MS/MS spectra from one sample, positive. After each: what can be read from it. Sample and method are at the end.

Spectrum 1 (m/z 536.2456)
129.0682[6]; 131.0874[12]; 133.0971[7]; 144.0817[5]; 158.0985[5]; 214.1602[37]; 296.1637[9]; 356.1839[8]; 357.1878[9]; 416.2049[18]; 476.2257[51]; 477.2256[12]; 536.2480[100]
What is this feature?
Mass differences fit C2H4O2 to 476.2257, C6H12O6 to 356.1839. It comes off at 6.0 min.

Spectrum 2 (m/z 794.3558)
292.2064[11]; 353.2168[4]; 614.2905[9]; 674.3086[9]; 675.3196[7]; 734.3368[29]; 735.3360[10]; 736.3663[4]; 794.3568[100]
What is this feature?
Mass differences fit C2H4O2 to 734.3368, C6H12O6 to 614.2905. It comes off at 6.5 min.

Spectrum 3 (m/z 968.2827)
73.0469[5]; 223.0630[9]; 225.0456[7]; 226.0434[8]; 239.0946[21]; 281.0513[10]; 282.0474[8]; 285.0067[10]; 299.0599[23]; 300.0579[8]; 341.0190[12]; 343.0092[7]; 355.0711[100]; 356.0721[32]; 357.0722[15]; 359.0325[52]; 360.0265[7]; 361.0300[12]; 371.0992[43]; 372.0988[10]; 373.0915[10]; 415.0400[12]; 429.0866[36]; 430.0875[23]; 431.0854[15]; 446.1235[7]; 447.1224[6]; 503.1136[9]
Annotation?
Likely siloxane background ion. It comes off at 11.1 min.

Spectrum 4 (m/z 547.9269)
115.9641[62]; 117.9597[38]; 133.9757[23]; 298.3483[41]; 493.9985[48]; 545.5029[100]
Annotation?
Likely inorganic or metal-containing ion. It comes off at 11.2 min.

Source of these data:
MS platform: maXis
Method: C18 positive ESI maXis
Run type: blank
Project: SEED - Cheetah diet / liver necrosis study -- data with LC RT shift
